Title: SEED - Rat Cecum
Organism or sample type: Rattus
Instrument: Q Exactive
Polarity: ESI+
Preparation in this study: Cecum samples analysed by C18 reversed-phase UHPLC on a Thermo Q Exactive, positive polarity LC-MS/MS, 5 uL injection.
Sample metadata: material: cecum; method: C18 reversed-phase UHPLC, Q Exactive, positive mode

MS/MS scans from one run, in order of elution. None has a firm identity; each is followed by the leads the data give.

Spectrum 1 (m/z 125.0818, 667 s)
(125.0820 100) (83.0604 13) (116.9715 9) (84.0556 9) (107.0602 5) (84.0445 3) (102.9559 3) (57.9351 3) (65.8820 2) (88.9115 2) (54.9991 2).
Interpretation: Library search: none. No formula scored well. By mass alone: 84.0556 C3H6N3+, 84.0445 C4H6NO+, 83.0604 C4H7N2+. Possible markers: 84.0445 (glutamate or glutamine fragment).

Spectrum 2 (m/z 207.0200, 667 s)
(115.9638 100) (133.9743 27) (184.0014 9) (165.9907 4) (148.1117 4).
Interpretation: Likely inorganic or metal-containing ion. A better scan would help confirm this. (p = 0.78)

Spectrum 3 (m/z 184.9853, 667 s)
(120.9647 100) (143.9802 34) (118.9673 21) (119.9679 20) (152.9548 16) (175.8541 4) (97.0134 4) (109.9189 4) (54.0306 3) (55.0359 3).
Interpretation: Likely inorganic or metal-containing ion. (p = 0.80)

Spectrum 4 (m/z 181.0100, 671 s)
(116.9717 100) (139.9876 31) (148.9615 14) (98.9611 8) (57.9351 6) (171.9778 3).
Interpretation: Likely inorganic or metal-containing ion. (p = 0.80)

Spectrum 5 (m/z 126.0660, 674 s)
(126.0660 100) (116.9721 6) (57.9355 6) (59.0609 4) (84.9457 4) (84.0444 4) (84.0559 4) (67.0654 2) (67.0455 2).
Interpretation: Likely formula C5H7N3O ([M+H]+, ion C5H8N3O+).

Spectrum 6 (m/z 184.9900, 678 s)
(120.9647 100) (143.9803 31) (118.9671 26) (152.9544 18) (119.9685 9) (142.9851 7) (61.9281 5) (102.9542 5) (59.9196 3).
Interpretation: Likely inorganic or metal-containing ion. (p = 0.80)

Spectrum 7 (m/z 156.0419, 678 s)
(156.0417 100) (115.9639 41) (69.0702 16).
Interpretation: Likely inorganic or metal-containing ion. A better scan would help confirm this. (p = 0.78)

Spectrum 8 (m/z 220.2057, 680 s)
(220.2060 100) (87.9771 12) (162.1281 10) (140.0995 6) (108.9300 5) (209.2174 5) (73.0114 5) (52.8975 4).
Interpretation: Tentative composition C15H26N+. A better scan would help confirm this.

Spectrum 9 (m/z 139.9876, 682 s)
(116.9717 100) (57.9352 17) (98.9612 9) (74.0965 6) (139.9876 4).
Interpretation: Likely inorganic or metal-containing ion. (p = 0.80)

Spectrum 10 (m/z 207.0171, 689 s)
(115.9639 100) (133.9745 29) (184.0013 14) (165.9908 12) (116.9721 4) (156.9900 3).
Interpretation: Likely inorganic or metal-containing ion. (p = 0.80)

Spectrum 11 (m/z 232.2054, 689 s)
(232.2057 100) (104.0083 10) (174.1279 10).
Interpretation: Likely formula C16H25N ([M+H]+, ion C16H26N+).

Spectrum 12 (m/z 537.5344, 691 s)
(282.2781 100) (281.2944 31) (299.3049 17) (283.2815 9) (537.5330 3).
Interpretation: Tentatively N-[2-(hexadecanoylamino)ethyl]hexadecanamide, CCCCCCCCCCCCCCCC(=O)NCCNC(=O)CCCCCCCCCCCCCCC or a related isomer (C34H68N2O2, [M+H]+). Class: Fatty Acyls. (p = 0.68).
Candidates for C34H68N2O2 [M+H]+, with the chance of each: N-[2-(hexadecanoylamino)ethyl]hexadecanamide, CCCCCCCCCCCCCCCC(=O)NCCNC(=O)CCCCCCCCCCCCCCC 0.68; none of these 0.32
Annotated peaks: m/z 281.2944 C18H37N2+; m/z 282.2781 C18H36NO+; m/z 299.3049 C18H39N2O+; m/z 537.5330 precursor

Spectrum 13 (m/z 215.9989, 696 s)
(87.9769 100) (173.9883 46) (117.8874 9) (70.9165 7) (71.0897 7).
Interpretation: Likely inorganic or metal-containing ion. (p = 0.65)

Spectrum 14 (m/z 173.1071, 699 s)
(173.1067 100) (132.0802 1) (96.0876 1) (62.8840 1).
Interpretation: Composition C11H13N2+; not identified further.

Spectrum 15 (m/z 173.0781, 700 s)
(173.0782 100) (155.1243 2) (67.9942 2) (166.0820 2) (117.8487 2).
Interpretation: Likely inorganic or metal-containing ion. A better scan would help confirm this. (p = 0.77)

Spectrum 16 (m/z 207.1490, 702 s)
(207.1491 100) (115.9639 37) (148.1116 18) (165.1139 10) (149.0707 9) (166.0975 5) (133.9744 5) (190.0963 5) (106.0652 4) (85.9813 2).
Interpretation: Tentative composition C12H19N2O+. A better scan would help confirm this.

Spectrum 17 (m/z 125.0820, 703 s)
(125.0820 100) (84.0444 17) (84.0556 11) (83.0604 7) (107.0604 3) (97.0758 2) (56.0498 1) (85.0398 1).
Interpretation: Composition C5H9N4+; not identified further.

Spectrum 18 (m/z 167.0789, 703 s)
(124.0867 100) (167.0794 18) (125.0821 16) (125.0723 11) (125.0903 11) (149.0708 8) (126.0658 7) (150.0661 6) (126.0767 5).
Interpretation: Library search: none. No formula scored well. By mass alone: 126.0658 C5H8N3O+, 125.0821 C5H9N4+.

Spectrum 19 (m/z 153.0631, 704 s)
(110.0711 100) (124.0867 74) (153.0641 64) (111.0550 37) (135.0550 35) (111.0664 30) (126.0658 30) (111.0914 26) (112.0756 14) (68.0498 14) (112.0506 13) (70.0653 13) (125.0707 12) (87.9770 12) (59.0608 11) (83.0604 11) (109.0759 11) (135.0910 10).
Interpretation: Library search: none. No formula scored well. By mass alone: 112.0506 C4H6N3O+, 111.0664 C4H7N4+, 111.0550 C5H7N2O+, 83.0604 C4H7N2+, 70.0653 C4H8N+, 68.0498 C4H6N+, 59.0608 C2H7N2+.

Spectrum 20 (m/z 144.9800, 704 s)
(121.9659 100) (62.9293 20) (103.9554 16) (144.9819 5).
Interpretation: Likely inorganic or metal-containing ion. A better scan would help confirm this. (p = 0.78)

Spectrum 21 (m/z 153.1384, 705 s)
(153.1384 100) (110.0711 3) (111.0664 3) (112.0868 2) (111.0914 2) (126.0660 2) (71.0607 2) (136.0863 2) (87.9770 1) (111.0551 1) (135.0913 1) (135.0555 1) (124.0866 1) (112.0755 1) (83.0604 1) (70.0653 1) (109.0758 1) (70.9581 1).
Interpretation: Composition C9H17N2+; not identified further. A better scan would help confirm this.

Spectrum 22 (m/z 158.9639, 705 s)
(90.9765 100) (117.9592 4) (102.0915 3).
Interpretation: Likely inorganic or metal-containing ion. (p = 0.80)

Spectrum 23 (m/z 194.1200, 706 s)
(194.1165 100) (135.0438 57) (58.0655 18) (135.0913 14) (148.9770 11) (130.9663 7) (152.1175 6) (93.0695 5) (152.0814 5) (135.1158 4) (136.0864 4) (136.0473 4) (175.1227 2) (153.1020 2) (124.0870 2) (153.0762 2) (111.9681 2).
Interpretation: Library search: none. No formula scored well. By mass alone: 58.0655 C3H8N+.

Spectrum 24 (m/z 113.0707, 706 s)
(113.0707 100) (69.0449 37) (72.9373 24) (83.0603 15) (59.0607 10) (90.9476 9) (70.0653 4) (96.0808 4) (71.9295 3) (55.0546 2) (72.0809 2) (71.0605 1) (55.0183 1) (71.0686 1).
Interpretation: Likely formula C5H8N2O ([M+H]+, ion C5H9N2O+). (p = 0.90).
Candidates for C5H8N2O [M+H]+, with the chance of each: OCCn1ccnc1 0.18; none of these 0.82
Annotated peaks: m/z 55.0546 C4H7+ (loss of CH2N2O); m/z 59.0607 C2H7N2+ (loss of C3H2O); m/z 69.0449 C3H5N2+ (loss of C2H4O); m/z 70.0653 C4H8N+ (loss of HNCO); m/z 83.0603 C4H7N2+ (loss of CH2O); m/z 113.0707 precursor

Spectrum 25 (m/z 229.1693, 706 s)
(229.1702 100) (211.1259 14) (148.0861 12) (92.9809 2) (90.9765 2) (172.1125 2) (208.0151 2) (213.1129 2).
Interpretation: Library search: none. No formula scored well. By mass alone: 172.1125 C12H14N+.
